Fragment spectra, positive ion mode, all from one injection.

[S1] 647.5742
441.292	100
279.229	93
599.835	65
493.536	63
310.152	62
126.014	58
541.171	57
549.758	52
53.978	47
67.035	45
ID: Tentative composition C43H76NaO2+.

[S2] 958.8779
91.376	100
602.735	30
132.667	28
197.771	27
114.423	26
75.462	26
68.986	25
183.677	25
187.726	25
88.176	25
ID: Tentative composition C61H116NO6+. Much of the strong signal is not assigned to this ion.

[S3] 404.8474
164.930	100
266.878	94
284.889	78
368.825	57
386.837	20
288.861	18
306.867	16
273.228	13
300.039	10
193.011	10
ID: Reads as inorganic or metal-containing ion. (p = 0.80).

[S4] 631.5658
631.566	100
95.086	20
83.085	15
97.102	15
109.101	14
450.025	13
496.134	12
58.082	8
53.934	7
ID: Tentative composition C41H75O4+. (p = 0.78).
Peak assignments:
  83.085 C6H11+
  95.086 C7H11+
  97.102 C7H13+
  109.101 C8H13+
  631.566 precursor

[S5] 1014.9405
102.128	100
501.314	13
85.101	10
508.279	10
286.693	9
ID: Tentative composition C65H124NO6+. (p = 0.81).
Peak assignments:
  85.101 C6H13+

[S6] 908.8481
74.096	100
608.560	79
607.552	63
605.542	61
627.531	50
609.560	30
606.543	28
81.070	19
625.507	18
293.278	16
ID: Fragments with one fitting formula: 81.070 C6H9+, 74.096 C4H12N+.

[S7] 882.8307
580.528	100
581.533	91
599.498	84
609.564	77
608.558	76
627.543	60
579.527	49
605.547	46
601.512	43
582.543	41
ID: Unknown.

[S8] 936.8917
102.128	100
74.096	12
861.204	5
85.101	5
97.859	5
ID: Fragments with one fitting formula: 102.128 C6H16N+, 85.101 C6H13+, 74.096 C4H12N+.

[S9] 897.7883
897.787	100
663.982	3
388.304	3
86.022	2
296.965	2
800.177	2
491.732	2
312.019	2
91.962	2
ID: Ion formula C56H106NaO6+; adduct and structure open. This ion alone may not settle the call.

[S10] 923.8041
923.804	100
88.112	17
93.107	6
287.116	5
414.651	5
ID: Ion formula C58H108NaO6+; adduct and structure open. This ion alone may not settle the call.

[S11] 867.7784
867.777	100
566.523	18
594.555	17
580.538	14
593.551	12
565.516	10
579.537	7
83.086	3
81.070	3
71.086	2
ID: Ion formula C55H104NaO5+; adduct and structure open. This ion alone may not settle the call.

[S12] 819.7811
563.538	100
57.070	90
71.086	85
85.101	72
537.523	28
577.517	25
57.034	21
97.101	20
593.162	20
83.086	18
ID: Ion C53H103O5+, likely [M+H]+ of C53H102O5; structure open. (p = 0.76).
Peak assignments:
  57.034 C3H5O+
  57.070 C4H9+
  71.086 C5H11+
  83.086 C6H11+
  85.101 C6H13+
  97.101 C7H13+
  537.523 C35H69O3+
  563.538 C37H71O3+
  577.517 C37H69O4+

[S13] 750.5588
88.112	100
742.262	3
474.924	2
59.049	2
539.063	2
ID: Fragments with one fitting formula: 88.112 C5H14N+. Tentative formulas, best first: C47H77NO4P+ 0.10.

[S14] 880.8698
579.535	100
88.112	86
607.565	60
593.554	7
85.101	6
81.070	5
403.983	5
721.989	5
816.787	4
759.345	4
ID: Fragments with one fitting formula: 88.112 C5H14N+, 85.101 C6H13+.

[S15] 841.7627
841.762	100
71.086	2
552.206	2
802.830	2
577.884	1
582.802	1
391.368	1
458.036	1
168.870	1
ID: Ion formula C53H102NaO5+; adduct and structure open. This ion alone may not settle the call.

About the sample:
Organism: Homo sapiens
MS platform: Thermo Q Exactive Orbitrap
Study design: Lipidomics of prostate cancer 22Rv1 cells comparing control with two CRISPR knockouts of THEM6, a gene linked to treatment resistance and lipid homeostasis. Each cell line was extracted in three biological replicates with three technical injections each.
Sample: genotype: THEM6 knockout 1 (CRISPR); material: prostate cancer cells; strain: 22Rv1; extract: butanol-methanol 1:1; condition: 22rv1_T6_KO1
Dataset: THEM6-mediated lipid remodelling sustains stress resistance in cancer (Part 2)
